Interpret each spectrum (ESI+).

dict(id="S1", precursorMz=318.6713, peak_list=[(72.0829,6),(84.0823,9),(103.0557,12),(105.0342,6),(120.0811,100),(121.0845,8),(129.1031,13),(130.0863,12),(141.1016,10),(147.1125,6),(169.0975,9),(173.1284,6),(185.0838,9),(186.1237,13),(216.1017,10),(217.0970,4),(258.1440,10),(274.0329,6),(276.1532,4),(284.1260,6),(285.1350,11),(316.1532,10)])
No confident formula. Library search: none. It comes off at 3.0 min.

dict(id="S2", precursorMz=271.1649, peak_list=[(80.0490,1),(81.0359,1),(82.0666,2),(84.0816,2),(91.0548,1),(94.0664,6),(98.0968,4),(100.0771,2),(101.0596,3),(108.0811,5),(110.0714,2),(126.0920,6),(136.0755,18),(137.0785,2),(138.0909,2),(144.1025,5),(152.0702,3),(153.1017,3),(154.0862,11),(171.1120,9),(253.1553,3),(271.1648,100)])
Precursor loses H2O to 253.1553. Likely formula C13H22N2O4 ([M+H]+, ion C13H23N2O4+). Confidence 0.78. It comes off at 3.0 min.
Ranked candidates for C13H22N2O4 [M+H]+: O=C(O)CCCCN=CCC=NCCCCC(=O)O (in silico): 10%; other: 90%

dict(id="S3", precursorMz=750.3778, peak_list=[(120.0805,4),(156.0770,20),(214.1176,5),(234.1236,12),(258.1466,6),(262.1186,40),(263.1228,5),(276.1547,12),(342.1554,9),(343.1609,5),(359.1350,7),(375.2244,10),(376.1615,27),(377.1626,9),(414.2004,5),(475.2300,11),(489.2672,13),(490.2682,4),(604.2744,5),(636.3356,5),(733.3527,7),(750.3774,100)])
Precursor loses NH3 to 733.3527. Fragments with one fitting formula: 156.0770 C6H10N3O2+, 120.0805 C8H10N+. No confident formula. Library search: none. It comes off at 3.0 min.

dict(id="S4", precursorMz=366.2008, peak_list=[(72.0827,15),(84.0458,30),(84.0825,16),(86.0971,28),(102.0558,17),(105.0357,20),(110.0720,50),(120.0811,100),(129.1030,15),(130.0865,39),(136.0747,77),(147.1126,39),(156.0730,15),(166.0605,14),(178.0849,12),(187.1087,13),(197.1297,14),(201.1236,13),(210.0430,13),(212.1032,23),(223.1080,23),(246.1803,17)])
Likely formula C18H27N3O5 ([M+H]+, ion C18H28N3O5+). A better scan would help confirm this. Confidence 0.89. It comes off at 2.9 min.
Ranked candidates for C18H27N3O5 [M+H]+: Leu-Phe-Ser, CC(C)CC(N)C(=O)NC(Cc1ccccc1)C(=O)NC(CO)C(=O)O: 12%; Leu-Ser-Phe, CC(C)CC(N)C(=O)NC(CO)C(=O)NC(Cc1ccccc1)C(=O)O: 3%; other: 85%

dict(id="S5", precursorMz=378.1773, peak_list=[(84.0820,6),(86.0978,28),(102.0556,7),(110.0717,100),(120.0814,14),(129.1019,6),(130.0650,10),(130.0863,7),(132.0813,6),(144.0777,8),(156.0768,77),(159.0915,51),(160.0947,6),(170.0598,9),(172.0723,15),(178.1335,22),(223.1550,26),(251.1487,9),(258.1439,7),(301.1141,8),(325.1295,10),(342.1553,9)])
Fragments with one fitting formula: 172.0723 C6H10N3O3+, 159.0915 C10H11N2+, 156.0768 C6H10N3O2+, 130.0863 C6H12NO2+, 130.0650 C9H8N+, 120.0814 C8H10N+, 110.0717 C5H8N3+, 102.0556 C4H8NO2+. No confident formula. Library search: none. It comes off at 3.0 min.

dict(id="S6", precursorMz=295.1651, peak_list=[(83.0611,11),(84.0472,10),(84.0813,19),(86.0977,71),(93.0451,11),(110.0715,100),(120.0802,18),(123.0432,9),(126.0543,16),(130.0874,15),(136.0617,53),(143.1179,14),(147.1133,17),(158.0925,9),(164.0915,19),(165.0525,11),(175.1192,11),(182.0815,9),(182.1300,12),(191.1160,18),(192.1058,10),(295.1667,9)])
Composition C15H23N2O4+; not identified further. A better scan would help confirm this. It comes off at 2.8 min.

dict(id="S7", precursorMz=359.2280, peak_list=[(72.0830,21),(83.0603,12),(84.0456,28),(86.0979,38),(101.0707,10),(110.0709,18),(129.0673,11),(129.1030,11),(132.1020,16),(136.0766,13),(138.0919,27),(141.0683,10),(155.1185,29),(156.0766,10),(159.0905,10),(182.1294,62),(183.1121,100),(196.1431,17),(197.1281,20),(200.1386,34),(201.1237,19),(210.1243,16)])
Tentatively Gln-Val-Leu, CC(C)CC(NC(=O)C(NC(=O)C(N)CCC(N)=O)C(C)C)C(=O)O or a related isomer (C16H30N4O5, [M+H]+). Confidence 0.51. It comes off at 3.1 min.
Ranked candidates for C16H30N4O5 [M+H]+: Gln-Val-Leu, CC(C)CC(NC(=O)C(NC(=O)C(N)CCC(N)=O)C(C)C)C(=O)O: 37%; Gln-Val-Ile, CCC(C)C(NC(=O)C(NC(=O)C(N)CCC(N)=O)C(C)C)C(=O)O: 11%; other: 52%

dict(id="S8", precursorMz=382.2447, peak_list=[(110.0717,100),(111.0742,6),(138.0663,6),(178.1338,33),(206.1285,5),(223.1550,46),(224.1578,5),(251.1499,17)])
Tentatively CCC(C)C(N)C(=O)NC(Cc1cnc[nH]1)C(=O)NC(CC(C)C)C(=O)O or a related isomer (C18H31N5O4, [M+H]+). Confidence 0.52. It comes off at 3.0 min.
Ranked candidates for C18H31N5O4 [M+H]+: CC(C)CC(N)C(=O)NC(Cc1cnc[nH]1)C(=O)NC(CC(C)C)C(=O)O: 15%; CCC(C)C(NC(=O)C(Cc1cnc[nH]1)NC(=O)C(N)CC(C)C)C(=O)O: 9%; CCC(C)C(N)C(=O)NC(Cc1cnc[nH]1)C(=O)NC(CC(C)C)C(=O)O: 5%; CCC(C)C(N)C(=O)NC(Cc1cnc[nH]1)C(=O)NC(C(=O)O)C(C)CC: 4%; other: 67%

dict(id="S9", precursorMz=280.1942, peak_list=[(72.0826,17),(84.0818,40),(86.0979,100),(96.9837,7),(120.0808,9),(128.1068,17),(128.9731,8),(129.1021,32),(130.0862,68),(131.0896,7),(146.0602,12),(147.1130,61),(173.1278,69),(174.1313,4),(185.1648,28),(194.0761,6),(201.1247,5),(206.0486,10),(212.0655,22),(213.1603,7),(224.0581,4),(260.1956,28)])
No confident formula. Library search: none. It comes off at 3.2 min.

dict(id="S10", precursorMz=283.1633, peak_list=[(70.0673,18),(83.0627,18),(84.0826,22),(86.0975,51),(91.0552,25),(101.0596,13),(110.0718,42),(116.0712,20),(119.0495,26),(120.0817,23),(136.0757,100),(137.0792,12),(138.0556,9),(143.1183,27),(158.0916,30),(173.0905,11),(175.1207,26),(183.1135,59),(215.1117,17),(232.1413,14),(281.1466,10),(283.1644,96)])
Fragments with one fitting formula: 143.1183 C7H15N2O+, 136.0757 C8H10NO+, 116.0712 C5H10NO2+, 110.0718 C5H8N3+, 101.0596 C5H9O2+. No confident formula. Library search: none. It comes off at 2.9 min.

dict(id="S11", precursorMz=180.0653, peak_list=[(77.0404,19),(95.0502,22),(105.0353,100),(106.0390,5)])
Composition C9H10NO3+; not identified further. A better scan would help confirm this. Some main peaks are unassigned, so the spectrum may be mixed. It comes off at 2.9 min.

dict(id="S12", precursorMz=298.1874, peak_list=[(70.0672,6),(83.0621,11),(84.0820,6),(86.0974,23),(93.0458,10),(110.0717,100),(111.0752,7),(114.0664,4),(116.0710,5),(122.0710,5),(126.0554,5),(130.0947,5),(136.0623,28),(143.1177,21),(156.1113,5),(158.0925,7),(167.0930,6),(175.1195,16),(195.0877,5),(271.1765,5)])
Fragments with one fitting formula: 167.0930 C7H11N4O+, 158.0925 C6H12N3O2+, 143.1177 C7H15N2O+, 136.0623 C5H6N5+, 110.0717 C5H8N3+. Ranked ion formulas (unconfirmed): C13H24N5O3+, score 0.17. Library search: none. It comes off at 2.9 min.

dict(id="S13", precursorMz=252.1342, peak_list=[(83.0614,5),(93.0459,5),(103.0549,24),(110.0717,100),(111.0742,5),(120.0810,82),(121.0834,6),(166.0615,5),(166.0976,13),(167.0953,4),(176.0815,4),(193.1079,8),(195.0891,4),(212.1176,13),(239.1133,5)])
Tentative composition C12H18N3O3+. This ion alone may not settle the call. Confidence 0.77. It comes off at 3.0 min.

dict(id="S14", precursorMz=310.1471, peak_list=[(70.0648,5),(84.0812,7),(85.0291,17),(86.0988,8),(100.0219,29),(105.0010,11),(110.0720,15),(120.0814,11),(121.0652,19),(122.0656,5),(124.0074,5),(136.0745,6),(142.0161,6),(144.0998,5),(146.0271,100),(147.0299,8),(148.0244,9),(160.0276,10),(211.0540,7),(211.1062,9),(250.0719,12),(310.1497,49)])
Likely formula C16H23NO3S ([M+H]+, ion C16H24NO3S+). A better scan would help confirm this. Confidence 0.70. It comes off at 3.1 min.
Ranked candidates for C16H23NO3S [M+H]+: CCC(C)(C)c1ccc(OCC2NC(C(=O)O)CS2)cc1: 21%; Cc1ccc(C(C)(C)C)c(OCC2NC(C(=O)O)CS2)c1: 4%; other: 75%

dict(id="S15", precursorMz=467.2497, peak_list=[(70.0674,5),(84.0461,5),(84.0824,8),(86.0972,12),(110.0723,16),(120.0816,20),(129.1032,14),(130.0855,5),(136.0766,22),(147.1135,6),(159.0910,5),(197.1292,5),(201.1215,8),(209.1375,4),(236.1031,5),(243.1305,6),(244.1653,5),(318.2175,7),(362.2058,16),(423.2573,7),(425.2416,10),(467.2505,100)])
Tentative composition C22H35N4O7+. The call may need more than this one scan. Confidence 0.64. It comes off at 3.1 min.

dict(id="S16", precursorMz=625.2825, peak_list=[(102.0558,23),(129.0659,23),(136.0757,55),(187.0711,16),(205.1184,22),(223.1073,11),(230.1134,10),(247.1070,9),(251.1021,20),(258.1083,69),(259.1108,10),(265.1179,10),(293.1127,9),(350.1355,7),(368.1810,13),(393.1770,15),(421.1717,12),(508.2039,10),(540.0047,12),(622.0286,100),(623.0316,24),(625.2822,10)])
Peaks explained: 258.1083 C10H16N3O5+, 136.0757 C8H10NO+. Likely formula C27H40N6O11 ([M+H]+, ion C27H41N6O11+). Confidence 0.88. It comes off at 3.1 min.
Ranked candidates for C27H40N6O11 [M+H]+: CC(N)C(=O)NCC(=O)NC(CCC(=O)O)C(=O)NC(Cc1ccc(O)cc1)C(=O)NC(CO)C(=O)NC(C(=O)O)C(C)C (in silico): 19%; other: 81%

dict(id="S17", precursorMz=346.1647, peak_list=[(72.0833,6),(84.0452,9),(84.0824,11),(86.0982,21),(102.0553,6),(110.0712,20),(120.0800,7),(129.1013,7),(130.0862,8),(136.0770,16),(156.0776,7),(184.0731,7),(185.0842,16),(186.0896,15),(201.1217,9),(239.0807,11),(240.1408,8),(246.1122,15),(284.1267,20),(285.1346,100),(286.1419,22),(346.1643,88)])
Fragments with one fitting formula: 130.0862 C6H12NO2+, 110.0712 C5H8N3+, 102.0553 C4H8NO2+. No confident formula. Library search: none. It comes off at 2.9 min.

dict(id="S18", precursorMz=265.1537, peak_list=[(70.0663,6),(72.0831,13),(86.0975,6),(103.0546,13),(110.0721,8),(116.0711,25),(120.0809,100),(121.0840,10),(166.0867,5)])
Likely Phenylalanylvaline, CC(C)C(NC(=O)C(N)Cc1ccccc1)C(=O)O or a close isomer (C14H20N2O3, [M+H]+). Confidence 0.72. It comes off at 3.1 min.
Ranked candidates for C14H20N2O3 [M+H]+: Phenylalanylvaline, CC(C)C(NC(=O)C(N)Cc1ccccc1)C(=O)O: 72%; other: 28%

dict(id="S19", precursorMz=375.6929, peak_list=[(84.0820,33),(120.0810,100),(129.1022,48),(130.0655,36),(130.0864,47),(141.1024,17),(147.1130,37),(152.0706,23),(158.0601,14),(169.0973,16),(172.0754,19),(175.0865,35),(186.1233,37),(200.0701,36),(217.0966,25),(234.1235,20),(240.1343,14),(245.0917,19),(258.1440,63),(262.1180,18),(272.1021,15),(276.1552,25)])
Fragments with one fitting formula: 169.0973 C8H13N2O2+, 152.0706 C8H10NO2+, 147.1130 C6H15N2O2+, 141.1024 C7H13N2O+, 130.0864 C6H12NO2+, 130.0655 C9H8N+, 129.1022 C6H13N2O+, 120.0810 C8H10N+. No confident formula. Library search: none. It comes off at 3.0 min.

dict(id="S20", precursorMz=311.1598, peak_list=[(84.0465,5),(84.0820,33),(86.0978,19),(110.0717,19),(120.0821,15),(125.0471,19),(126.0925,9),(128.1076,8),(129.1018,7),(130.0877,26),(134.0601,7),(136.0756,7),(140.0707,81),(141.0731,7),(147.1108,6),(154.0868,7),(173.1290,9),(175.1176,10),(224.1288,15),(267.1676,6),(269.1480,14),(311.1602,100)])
Tentative composition C15H23N2O5+. A better scan would help confirm this. Confidence 0.78. It comes off at 2.9 min.

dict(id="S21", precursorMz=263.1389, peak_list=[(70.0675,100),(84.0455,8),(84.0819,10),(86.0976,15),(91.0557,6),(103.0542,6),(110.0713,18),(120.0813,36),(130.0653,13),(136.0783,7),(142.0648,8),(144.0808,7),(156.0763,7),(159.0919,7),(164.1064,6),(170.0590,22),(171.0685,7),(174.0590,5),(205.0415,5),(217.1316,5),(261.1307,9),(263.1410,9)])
Likely formula C14H18N2O3 ([M+H]+, ion C14H19N2O3+). It comes off at 2.9 min.

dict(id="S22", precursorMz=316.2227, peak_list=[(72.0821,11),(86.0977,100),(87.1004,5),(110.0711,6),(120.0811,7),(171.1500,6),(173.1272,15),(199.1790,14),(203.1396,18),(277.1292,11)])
Composition C15H30N3O4+; not identified further. A better scan would help confirm this. It comes off at 3.1 min.

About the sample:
Species: Mus musculus
Acquired on: maXis
Preparation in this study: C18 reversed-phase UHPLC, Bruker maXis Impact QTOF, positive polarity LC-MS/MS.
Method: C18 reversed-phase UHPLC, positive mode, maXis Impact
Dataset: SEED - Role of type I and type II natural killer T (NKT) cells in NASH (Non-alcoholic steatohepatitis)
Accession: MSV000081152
